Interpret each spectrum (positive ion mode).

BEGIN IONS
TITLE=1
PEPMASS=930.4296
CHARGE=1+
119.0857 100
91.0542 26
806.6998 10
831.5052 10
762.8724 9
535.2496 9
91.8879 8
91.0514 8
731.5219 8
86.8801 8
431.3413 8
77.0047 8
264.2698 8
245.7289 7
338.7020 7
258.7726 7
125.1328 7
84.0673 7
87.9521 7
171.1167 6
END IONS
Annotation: Small ions: 171.1167 C13H15+, 125.1328 C9H17+, 119.0857 C9H11+, 91.0542 C7H7+. Formula: undetermined. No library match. Retention time: 8.1 min.

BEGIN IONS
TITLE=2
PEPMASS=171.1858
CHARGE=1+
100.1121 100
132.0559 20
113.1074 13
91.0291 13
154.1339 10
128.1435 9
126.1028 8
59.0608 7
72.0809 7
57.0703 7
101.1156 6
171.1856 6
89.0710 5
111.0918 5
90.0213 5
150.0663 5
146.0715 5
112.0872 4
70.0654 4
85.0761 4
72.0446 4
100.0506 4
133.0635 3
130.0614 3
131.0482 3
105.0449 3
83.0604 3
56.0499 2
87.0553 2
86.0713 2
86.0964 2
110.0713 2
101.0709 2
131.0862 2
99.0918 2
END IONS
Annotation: Ion C10H23N2+, likely [M+H]+ of C10H22N2; structure open. Retention time: 7.9 min.
Fragment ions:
m/z 171.1856 C10H23N2+ precursor
m/z 128.1435 C8H18N+ (loss of C2H5N)
m/z 113.1074 C6H13N2+ (loss of C4H10)
m/z 100.1121 C6H14N+ (loss of C4H9N)
m/z 72.0809 C4H10N+ (loss of C6H13N)
m/z 59.0608 C2H7N2+
m/z 57.0703 C4H9+

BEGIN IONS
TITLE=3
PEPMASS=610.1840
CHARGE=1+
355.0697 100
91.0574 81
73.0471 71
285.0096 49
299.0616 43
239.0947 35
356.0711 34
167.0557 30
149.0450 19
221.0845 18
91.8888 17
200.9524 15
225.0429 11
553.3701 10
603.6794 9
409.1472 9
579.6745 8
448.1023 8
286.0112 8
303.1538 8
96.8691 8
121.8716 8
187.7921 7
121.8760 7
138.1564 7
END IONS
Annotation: Likely siloxane background ion. Retention time: 7.7 min.

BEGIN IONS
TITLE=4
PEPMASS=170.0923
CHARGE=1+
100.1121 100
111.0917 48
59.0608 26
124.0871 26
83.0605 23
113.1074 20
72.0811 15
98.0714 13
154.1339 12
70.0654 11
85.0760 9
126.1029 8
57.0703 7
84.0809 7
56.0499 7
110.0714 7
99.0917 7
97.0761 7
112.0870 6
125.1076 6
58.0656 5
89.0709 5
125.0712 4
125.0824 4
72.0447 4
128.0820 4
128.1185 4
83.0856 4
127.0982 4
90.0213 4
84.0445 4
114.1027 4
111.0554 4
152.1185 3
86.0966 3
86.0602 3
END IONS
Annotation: Ion C7H12N3O2+, likely [M+H]+ of C7H11N3O2; structure open. Retention time: 8.0 min.
Candidates, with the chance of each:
1-Methyl-L-histidine, Cn1cnc(CC(N)C(=O)O)c1 as [M+H]+ 0.06
3-methylhistidine, C[n+]1c[nH]cc1CC(N)C(=O)O as [M+H]+ 0.06
2-(1H-imidazol-5-ylmethylamino)propanoic acid, CC(NCc1cnc[nH]1)C(=O)O as [M+H]+ 0.04
something else 0.84
Fragment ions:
m/z 128.0820 C5H10N3O+ (loss of C2H2O)
m/z 126.1029 C6H12N3+ (loss of CO2)
m/z 125.0712 C6H9N2O+ (loss of CH3NO)
m/z 124.0871 C6H10N3+ (loss of CH2O2)
m/z 112.0870 C5H10N3+ (loss of C2H2O2)
m/z 111.0917 C6H11N2+ (loss of CHNO2)
m/z 110.0714 C5H8N3+ (loss of C2H4O2)
m/z 99.0917 C5H11N2+ (loss of C2HNO2)
m/z 98.0714 C4H8N3+ (loss of C3H4O2)
m/z 97.0761 C5H9N2+ (loss of C2H3NO2)
m/z 89.0709 C3H9N2O+ (loss of C4H3NO)
m/z 85.0760 C4H9N2+ (loss of C3H3NO2)
m/z 84.0809 C5H10N+ (loss of C2H2N2O2)
m/z 83.0856 C6H11+ (loss of CHN3O2)
m/z 83.0605 C4H7N2+ (loss of C3H5NO2)
m/z 72.0811 C4H10N+ (loss of C3H2N2O2)
m/z 72.0447 C3H6NO+ (loss of C4H6N2O)
m/z 70.0654 C4H8N+
m/z 59.0608 C2H7N2+
m/z 58.0656 C3H8N+
m/z 57.0703 C4H9+
m/z 56.0499 C3H6N+

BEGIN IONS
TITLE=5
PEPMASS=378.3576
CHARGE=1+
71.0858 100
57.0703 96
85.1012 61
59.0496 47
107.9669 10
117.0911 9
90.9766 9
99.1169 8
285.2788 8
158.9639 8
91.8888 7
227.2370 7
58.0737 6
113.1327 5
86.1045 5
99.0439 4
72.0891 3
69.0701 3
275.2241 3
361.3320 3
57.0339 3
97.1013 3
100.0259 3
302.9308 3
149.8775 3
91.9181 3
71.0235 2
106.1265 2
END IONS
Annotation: [M+NH4]+ of C21H44O4; a weak lead is 1-[1-(1-dodecoxypropan-2-yloxy)propan-2-yloxy]propan-2-ol, CCCCCCCCCCCCOCC(C)OCC(C)OCC(C)O or something close to it. Class: Organooxygen compounds. Retention time: 7.9 min.
Candidates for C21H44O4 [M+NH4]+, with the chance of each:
1-[1-(1-dodecoxypropan-2-yloxy)propan-2-yloxy]propan-2-ol, CCCCCCCCCCCCOCC(C)OCC(C)OCC(C)O 0.69
2-[2-(2-dodecoxypropoxy)propoxy]propan-1-ol, CCCCCCCCCCCCOC(C)COC(C)COC(C)CO 0.08
something else 0.23
Fragment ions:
m/z 285.2788 C18H37O2+ (loss of C3H11NO2)
m/z 117.0911 C6H13O2+
m/z 113.1327 C8H17+
m/z 99.1169 C7H15+
m/z 85.1012 C6H13+
m/z 71.0858 C5H11+
m/z 59.0496 C3H7O+
m/z 57.0703 C4H9+

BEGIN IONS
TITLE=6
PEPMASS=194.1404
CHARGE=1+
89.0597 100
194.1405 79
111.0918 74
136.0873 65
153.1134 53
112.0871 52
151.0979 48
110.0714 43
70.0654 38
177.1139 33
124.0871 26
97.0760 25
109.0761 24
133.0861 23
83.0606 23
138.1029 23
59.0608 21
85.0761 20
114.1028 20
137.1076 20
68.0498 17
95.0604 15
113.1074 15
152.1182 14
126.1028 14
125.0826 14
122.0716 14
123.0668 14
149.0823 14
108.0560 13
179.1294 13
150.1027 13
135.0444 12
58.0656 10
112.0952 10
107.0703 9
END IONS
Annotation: Ion formula C9H16N5+; adduct and structure open. Another ion of the same compound would help confirm this. Retention time: 7.7 min.
Fragment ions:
m/z 194.1405 C9H16N5+ precursor
m/z 153.1134 C7H13N4+ (loss of C2H3N)
m/z 152.1182 C8H14N3+ (loss of CH2N2)
m/z 151.0979 C7H11N4+ (loss of C2H5N)
m/z 150.1027 C8H12N3+ (loss of CH4N2)
m/z 149.0823 C7H9N4+ (loss of C2H7N)
m/z 138.1029 C7H12N3+ (loss of C2H4N2)
m/z 137.1076 C8H13N2+ (loss of CH3N3)
m/z 136.0873 C7H10N3+ (loss of C2H6N2)
m/z 126.1028 C6H12N3+ (loss of C3H4N2)
m/z 125.0826 C5H9N4+ (loss of C4H7N)
m/z 124.0871 C6H10N3+ (loss of C3H6N2)
m/z 123.0668 C5H7N4+ (loss of C4H9N)
m/z 122.0716 C6H8N3+ (loss of C3H8N2)
m/z 114.1028 C5H12N3+ (loss of C4H4N2)
m/z 113.1074 C6H13N2+ (loss of C3H3N3)
m/z 112.0871 C5H10N3+ (loss of C4H6N2)
m/z 111.0918 C6H11N2+ (loss of C3H5N3)
m/z 110.0714 C5H8N3+ (loss of C4H8N2)
m/z 109.0761 C6H9N2+ (loss of C3H7N3)
m/z 108.0560 C5H6N3+ (loss of C4H10N2)
m/z 97.0760 C5H9N2+ (loss of C4H7N3)
m/z 95.0604 C5H7N2+ (loss of C4H9N3)
m/z 85.0761 C4H9N2+
m/z 83.0606 C4H7N2+
m/z 70.0654 C4H8N+
m/z 68.0498 C4H6N+
m/z 59.0608 C2H7N2+
m/z 58.0656 C3H8N+

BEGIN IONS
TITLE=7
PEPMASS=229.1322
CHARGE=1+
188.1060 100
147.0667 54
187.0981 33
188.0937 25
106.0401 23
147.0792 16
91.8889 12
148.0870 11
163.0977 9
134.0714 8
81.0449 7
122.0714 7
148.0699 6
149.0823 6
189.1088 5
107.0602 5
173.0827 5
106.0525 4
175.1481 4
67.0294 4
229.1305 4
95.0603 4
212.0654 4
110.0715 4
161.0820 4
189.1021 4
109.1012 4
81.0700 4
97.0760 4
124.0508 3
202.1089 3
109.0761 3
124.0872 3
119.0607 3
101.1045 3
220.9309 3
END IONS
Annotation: Small ions: 107.0602 C6H7N2+, 81.0449 C4H5N2+. Formula: undetermined. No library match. Retention time: 8.1 min.

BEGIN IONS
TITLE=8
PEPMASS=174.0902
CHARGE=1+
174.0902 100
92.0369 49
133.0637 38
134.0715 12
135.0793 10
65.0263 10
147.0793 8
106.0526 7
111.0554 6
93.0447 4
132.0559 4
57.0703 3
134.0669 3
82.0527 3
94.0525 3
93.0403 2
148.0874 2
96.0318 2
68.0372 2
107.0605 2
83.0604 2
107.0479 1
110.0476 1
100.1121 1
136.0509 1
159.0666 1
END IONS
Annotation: Precursor loses HCN to 147.0793. Small ions: 134.0715 C7H8N3+, 132.0559 C7H6N3+, 57.0703 C4H9+. Formula: undetermined. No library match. Retention time: 7.8 min.

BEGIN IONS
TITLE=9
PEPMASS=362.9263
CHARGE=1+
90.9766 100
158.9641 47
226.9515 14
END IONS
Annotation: Reads as salt cluster ion (C5H5O10Na6+). Retention time: 7.7 min.

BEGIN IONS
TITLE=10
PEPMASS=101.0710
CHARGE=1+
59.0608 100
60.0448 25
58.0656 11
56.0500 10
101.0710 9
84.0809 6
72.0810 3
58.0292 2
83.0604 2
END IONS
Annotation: Ion C4H9N2O+, likely [M+H]+ of C4H8N2O; structure open. Retention time: 8.0 min.
Fragment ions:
m/z 101.0710 C4H9N2O+ precursor
m/z 60.0448 C2H6NO+ (loss of C2H3N)
m/z 59.0608 C2H7N2+ (loss of C2H2O)
m/z 58.0656 C3H8N+ (loss of HNCO)
m/z 56.0500 C3H6N+ (loss of CH3NO)

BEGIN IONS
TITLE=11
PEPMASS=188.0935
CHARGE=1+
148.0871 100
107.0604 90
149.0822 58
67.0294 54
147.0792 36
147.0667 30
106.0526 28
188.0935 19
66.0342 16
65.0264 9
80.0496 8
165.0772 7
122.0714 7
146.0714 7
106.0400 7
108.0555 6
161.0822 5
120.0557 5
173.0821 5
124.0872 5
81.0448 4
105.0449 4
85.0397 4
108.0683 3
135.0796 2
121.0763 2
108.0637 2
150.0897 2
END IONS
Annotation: Tentative composition C9H10N5+. This spectrum alone may not be enough to confirm it. Retention time: 8.0 min.
Fragment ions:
m/z 188.0935 C9H10N5+ precursor
m/z 161.0822 C8H9N4+ (loss of HCN)
m/z 149.0822 C7H9N4+ (loss of C2HN)
m/z 148.0871 C8H10N3+ (loss of CN2)
m/z 147.0792 C8H9N3+•
m/z 147.0667 C7H7N4+ (loss of C2H3N)
m/z 146.0714 C8H8N3+ (loss of CH2N2)
m/z 122.0714 C6H8N3+ (loss of C3H2N2)
m/z 120.0557 C6H6N3+ (loss of C3H4N2)
m/z 107.0604 C6H7N2+ (loss of C3H3N3)
m/z 106.0526 C6H6N2+•
m/z 106.0400 C5H4N3+ (loss of C4H6N2)
m/z 81.0448 C4H5N2+
m/z 80.0496 C5H6N+
m/z 67.0294 C3H3N2+
m/z 66.0342 C4H4N+

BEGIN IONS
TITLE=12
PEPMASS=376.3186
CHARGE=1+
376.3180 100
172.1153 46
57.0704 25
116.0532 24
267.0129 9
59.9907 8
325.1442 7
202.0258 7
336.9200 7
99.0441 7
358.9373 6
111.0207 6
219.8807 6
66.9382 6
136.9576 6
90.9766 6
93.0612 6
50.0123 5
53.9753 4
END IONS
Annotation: Ion formula C22H43NNaO2+; adduct and structure open. Another ion of the same compound would help confirm this. Retention time: 7.8 min.

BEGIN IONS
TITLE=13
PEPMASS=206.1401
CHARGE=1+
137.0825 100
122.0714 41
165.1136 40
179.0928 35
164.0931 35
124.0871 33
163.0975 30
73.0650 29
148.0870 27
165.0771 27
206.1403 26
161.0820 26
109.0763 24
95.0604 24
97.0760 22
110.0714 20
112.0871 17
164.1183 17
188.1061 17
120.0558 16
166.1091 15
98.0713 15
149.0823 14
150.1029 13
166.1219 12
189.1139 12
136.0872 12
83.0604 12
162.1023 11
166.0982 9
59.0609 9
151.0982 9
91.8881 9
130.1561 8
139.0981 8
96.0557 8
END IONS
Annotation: Tentative composition C10H16N5+. Retention time: 8.0 min.
Fragment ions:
m/z 206.1403 C10H16N5+ precursor
m/z 189.1139 C10H13N4+ (loss of NH3)
m/z 188.1061 C10H12N4+•
m/z 166.1219 C8H14N4+•
m/z 166.1091 C7H12N5+ (loss of C3H4)
m/z 165.1136 C8H13N4+ (loss of C2H3N)
m/z 164.1183 C9H14N3+ (loss of CH2N2)
m/z 164.0931 C7H10N5+ (loss of C3H6)
m/z 163.0975 C8H11N4+ (loss of C2H5N)
m/z 162.1023 C9H12N3+ (loss of CH4N2)
m/z 161.0820 C8H9N4+ (loss of C2H7N)
m/z 151.0982 C7H11N4+ (loss of C3H5N)
m/z 150.1029 C8H12N3+ (loss of C2H4N2)
m/z 149.0823 C7H9N4+ (loss of C3H7N)
m/z 148.0870 C8H10N3+ (loss of C2H6N2)
m/z 139.0981 C6H11N4+ (loss of C4H5N)
m/z 137.0825 C6H9N4+ (loss of C4H7N)
m/z 136.0872 C7H10N3+ (loss of C3H6N2)
m/z 124.0871 C6H10N3+ (loss of C4H6N2)
m/z 122.0714 C6H8N3+ (loss of C4H8N2)
m/z 120.0558 C6H6N3+ (loss of C4H10N2)
m/z 112.0871 C5H10N3+ (loss of C5H6N2)
m/z 110.0714 C5H8N3+ (loss of C5H8N2)
m/z 109.0763 C6H9N2+ (loss of C4H7N3)
m/z 98.0713 C4H8N3+
m/z 97.0760 C5H9N2+
m/z 96.0557 C4H6N3+
m/z 95.0604 C5H7N2+
m/z 83.0604 C4H7N2+
m/z 59.0609 C2H7N2+

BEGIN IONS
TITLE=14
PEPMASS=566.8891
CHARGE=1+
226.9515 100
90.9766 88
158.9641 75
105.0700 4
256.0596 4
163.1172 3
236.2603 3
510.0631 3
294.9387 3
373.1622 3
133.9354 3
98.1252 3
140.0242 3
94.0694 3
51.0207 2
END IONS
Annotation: Likely inorganic or metal-containing ion. Retention time: 7.7 min.

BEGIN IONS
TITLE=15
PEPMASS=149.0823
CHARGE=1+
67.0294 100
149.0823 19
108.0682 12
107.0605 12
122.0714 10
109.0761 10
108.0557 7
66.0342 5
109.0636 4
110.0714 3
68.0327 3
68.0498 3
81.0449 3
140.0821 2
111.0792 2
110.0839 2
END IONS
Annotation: Ion C7H9N4+, likely [M+H]+ of C7H8N4; structure open. Retention time: 7.7 min.
Candidates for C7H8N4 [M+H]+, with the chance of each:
(2,6-dimethylpyrimidin-4-yl)cyanamide, Cc1cc(NC#N)nc(C)n1 0.40
(4,6-Dimethylpyrimidin-2-yl)cyanamide, Cc1cc(C)nc(NC#N)n1 0.14
5,7-dimethyl-[1,2,4]triazolo[1,5-a]pyrimidine, Cc1cc(C)n2ncnc2n1 0.10
something else 0.36
Fragment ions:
m/z 149.0823 C7H9N4+ precursor
m/z 122.0714 C6H8N3+ (loss of HCN)
m/z 109.0761 C6H9N2+ (loss of CN2)
m/z 108.0682 C6H8N2+•
m/z 108.0557 C5H6N3+ (loss of C2H3N)
m/z 107.0605 C6H7N2+ (loss of CH2N2)
m/z 67.0294 C3H3N2+ (loss of C4H6N2)
m/z 66.0342 C4H4N+ (loss of C3H5N3)

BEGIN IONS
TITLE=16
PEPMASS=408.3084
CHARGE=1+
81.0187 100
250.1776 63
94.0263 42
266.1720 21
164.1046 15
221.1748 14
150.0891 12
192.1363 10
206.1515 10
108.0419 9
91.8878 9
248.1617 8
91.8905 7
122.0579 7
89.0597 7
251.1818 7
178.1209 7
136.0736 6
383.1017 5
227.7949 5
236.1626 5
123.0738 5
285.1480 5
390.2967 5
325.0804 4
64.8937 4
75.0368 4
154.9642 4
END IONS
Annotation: Small ions: 89.0597 C4H9O2+. Tentative formulas, best first: C22H43NNaO4+ (score 0.09, explains 83%). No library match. Retention time: 7.9 min.

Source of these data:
Instrument: Q Exactive
Study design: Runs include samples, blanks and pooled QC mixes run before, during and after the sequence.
Project: Laboratory UC Berkeley Metabolomics
Tags: metabolomics, LC/MS
